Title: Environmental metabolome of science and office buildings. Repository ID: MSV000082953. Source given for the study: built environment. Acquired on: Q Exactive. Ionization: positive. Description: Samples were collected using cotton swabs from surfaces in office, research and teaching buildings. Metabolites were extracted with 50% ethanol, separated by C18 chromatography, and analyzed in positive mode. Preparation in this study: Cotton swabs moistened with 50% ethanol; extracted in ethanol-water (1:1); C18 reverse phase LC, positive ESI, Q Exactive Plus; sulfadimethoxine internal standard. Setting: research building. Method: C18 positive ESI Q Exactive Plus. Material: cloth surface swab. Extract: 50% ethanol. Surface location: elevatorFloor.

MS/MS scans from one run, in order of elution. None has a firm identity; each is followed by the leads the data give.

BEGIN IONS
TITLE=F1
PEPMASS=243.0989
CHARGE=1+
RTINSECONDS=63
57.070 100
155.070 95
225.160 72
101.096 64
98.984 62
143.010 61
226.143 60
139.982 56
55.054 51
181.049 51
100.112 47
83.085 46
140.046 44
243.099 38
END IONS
C8H20O6P+; most likely C8H19O6P as [M+H]+. No structure assigned. Confidence 0.77.
Possible structures for C8H19O6P [M+H]+ (probability): 2-butoxyethyl 2-hydroxyethyl hydrogen phosphate, CCCCOCCOP(=O)(O)OCCO (0.49); 2-(2-butoxyethoxy)ethyl dihydrogen phosphate, CCCCOCCOCCOP(=O)(O)O (0.06); none of these (0.45)
Annotated peaks: m/z 55.054 C4H7+ loss of C4H13O6P; m/z 57.070 C4H9+ loss of C4H11O6P; m/z 83.085 C6H11+ loss of C2H9O6P; m/z 98.984 H4O4P+ loss of C8H16O2; m/z 101.096 C6H13O+ loss of C2H7O5P; m/z 140.046 C7H8O3+•; m/z 143.010 C2H8O5P+ loss of C6H12O; m/z 155.070 C8H11O3+ loss of H9O3P; m/z 243.099 C8H20O6P+ precursor

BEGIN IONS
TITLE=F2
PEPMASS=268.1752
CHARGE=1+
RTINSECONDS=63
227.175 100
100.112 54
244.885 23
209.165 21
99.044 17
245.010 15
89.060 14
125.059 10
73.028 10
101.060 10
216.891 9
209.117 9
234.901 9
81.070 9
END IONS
Best ion formula, uncertain: C11H26NO6+. Some main peaks are unassigned, so the spectrum may be mixed.

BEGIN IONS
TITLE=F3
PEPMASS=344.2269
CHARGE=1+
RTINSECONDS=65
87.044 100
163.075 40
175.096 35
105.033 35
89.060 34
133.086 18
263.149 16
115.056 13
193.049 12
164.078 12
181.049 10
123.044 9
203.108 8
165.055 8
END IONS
Likely heptaethylene glycol, OCCOCCOCCOCCOCCOCCOCCO (C14H30O8, [M+NH4]+). Confidence 0.77.
Possible structures for C14H30O8 [M+NH4]+ (probability): heptaethylene glycol, OCCOCCOCCOCCOCCOCCOCCO (0.77); none of these (0.23)
Annotated peaks: m/z 87.044 C4H7O2+; m/z 89.060 C4H9O2+; m/z 105.033 C7H5O+; m/z 123.044 C7H7O2+; m/z 133.086 C6H13O3+; m/z 163.075 C10H11O2+ loss of C4H23NO6; m/z 165.055 C9H9O3+ loss of C5H25NO5; m/z 175.096 C8H15O4+ loss of C6H19NO4; m/z 263.149 C12H23O6+ loss of C2H11NO2
